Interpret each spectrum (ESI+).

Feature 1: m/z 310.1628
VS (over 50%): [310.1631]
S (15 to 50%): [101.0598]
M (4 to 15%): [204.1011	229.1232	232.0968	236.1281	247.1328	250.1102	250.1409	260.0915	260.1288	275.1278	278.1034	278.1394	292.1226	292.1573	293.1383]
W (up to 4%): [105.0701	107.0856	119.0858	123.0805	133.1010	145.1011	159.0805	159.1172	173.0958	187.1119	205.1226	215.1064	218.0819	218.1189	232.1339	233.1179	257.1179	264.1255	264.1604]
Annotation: Neutral losses: C2H4O2 to 250.1409. Fragments with one fitting formula: 159.1172 C12H15+, 145.1011 C11H13+, 133.1010 C10H13+, 123.0805 C8H11O+, 119.0858 C9H11+, 107.0856 C8H11+, 105.0701 C8H9+, 101.0598 C5H9O2+. tR 374 s.

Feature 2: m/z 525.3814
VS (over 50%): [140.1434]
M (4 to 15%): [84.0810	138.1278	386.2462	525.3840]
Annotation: Fragments with one fitting formula: 140.1434 C9H18N+, 138.1278 C9H16N+, 84.0810 C5H10N+. Tentative formulas, best first: C29H54N2O4P+ (score 0.08, explains 93%). tR 325 s.

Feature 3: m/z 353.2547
VS (over 50%): [271.2128 [C13H27N4O2+ (loss of C5H6O)]]
S (15 to 50%): [83.0493 [C5H7O+]	114.1026 [C5H12N3+]	170.1289 [C8H16N3O+]	187.1556 [C8H19N4O+]	198.1599 [C10H20N3O+]	353.2597]
M (4 to 15%): [115.0866 [C5H11N2O+]	127.1229 [C7H15N2+]	128.1069 [C7H14NO+]	171.1156	173.0962 [C12H13O+]	187.1119 [C13H15O+]	215.1068	229.1225	233.1170	243.1023	253.2024 [C13H25N4O+]	257.1170	261.1118	269.1971 [C13H25N4O2+ (loss of C5H8O)]	275.1280]
Annotation: Tentative composition C18H33N4O3+. Estimated probability 0.72. tR 429 s.

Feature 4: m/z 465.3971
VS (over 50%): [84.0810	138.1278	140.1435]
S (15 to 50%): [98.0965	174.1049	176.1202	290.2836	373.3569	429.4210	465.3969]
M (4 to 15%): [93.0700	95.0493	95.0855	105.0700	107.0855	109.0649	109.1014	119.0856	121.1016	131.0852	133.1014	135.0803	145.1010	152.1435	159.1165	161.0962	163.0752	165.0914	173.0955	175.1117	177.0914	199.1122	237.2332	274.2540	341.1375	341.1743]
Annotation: Neutral losses: HCl to 429.4210. Fragments with one fitting formula: 159.1165 C12H15+, 152.1435 C10H18N+, 145.1010 C11H13+, 140.1435 C9H18N+, 138.1278 C9H16N+, 135.0803 C9H11O+, 133.1014 C10H13+, 131.0852 C10H11+, 121.1016 C9H13+, 119.0856 C9H11+, 107.0855 C8H11+, 105.0700 C8H9+, 98.0965 C6H12N+, 93.0700 C7H9+, 84.0810 C5H10N+. Often a marker: 84.0810 (lysine or pipecolate immonium); isomers are possible. tR 512 s.

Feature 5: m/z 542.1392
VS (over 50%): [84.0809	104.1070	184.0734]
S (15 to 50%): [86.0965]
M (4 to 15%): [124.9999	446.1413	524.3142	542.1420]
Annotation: Fragments with one fitting formula: 104.1070 C5H14NO+, 86.0965 C5H12N+, 84.0809 C5H10N+. Often a marker: 104.1070 (choline), 84.0809 (lysine or pipecolate immonium); isomers are possible. Tentative formulas, best first: C21H30NNaO12P+ (score 0.31, explains 95%). tR 586 s.

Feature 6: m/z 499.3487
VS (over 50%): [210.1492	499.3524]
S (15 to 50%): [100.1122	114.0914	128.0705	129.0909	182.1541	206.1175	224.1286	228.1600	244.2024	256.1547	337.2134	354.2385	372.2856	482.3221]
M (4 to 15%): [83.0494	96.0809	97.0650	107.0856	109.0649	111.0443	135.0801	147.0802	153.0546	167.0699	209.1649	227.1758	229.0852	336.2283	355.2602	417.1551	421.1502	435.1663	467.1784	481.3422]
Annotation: Neutral losses: NH3 to 482.3221. Tentative formulas, best first: C25H47N4O6+ (score 0.90, explains 100%). If C25H47N4O6+: fragment formulas: 482.3221 C25H44N3O6+, 372.2856 C19H38N3O4+, 355.2602 C19H35N2O4+, 354.2385 C18H32N3O4+, 337.2134 C18H29N2O4+, 336.2283 C18H30N3O3+, 256.1547 C13H22NO4+, 244.2024 C12H26N3O2+, 229.0852 C14H13O3+, 228.1600 C12H22NO3+, 227.1758 C12H23N2O2+, 224.1286 C12H18NO3+, 210.1492 C12H20NO2+, 209.1649 C12H21N2O+, 206.1175 C12H16NO2+, 182.1541 C11H20NO+, 167.0699 C9H11O3+, 153.0546 C8H9O3+, 147.0802 C10H11O+, 135.0801 C9H11O+, 129.0909 C7H13O2+, 128.0705 C6H10NO2+, 114.0914 C6H12NO+, 111.0443 C6H7O2+, 109.0649 C7H9O+, 107.0856 C8H11+, 100.1122 C6H14N+, 97.0650 C6H9O+, 96.0809 C6H10N+, 83.0494 C5H7O+. tR 324 s.

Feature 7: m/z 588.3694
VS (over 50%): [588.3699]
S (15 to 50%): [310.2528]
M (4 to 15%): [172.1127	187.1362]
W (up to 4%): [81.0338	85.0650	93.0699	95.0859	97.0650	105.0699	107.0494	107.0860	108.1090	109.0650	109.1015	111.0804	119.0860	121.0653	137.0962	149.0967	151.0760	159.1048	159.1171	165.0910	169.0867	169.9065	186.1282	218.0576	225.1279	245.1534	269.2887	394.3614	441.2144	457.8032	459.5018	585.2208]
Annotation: Fragments with one fitting formula: 172.1127 C12H14N+, 159.1171 C12H15+, 137.0962 C9H13O+, 121.0653 C8H9O+, 119.0860 C9H11+, 111.0804 C7H11O+, 109.1015 C8H13+, 109.0650 C7H9O+, 107.0860 C8H11+, 107.0494 C7H7O+, 105.0699 C8H9+, 97.0650 C6H9O+, 95.0859 C7H11+, 93.0699 C7H9+, 85.0650 C5H9O+, 81.0338 C5H5O+. tR 570 s.

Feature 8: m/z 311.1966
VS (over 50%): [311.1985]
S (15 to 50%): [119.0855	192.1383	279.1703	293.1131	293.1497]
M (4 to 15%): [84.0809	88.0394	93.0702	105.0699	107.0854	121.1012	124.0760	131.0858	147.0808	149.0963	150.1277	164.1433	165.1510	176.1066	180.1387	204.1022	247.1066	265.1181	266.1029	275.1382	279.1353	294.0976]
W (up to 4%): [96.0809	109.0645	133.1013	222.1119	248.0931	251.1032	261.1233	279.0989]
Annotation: Neutral losses: CH4O to 279.1703. Fragments with one fitting formula: 164.1433 C11H18N+, 150.1277 C10H16N+, 149.0963 C10H13O+, 133.1013 C10H13+, 131.0858 C10H11+, 124.0760 C7H10NO+, 121.1012 C9H13+, 119.0855 C9H11+, 109.0645 C7H9O+, 107.0854 C8H11+, 105.0699 C8H9+, 96.0809 C6H10N+, 93.0702 C7H9+, 88.0394 C3H6NO2+, 84.0809 C5H10N+. tR 154 s.

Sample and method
Source given for the study: environmental samples
MS platform: Q Exactive
Run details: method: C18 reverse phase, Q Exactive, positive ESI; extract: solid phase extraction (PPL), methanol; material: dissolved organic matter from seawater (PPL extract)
Dataset: Lab ETNP 2017 and 2018
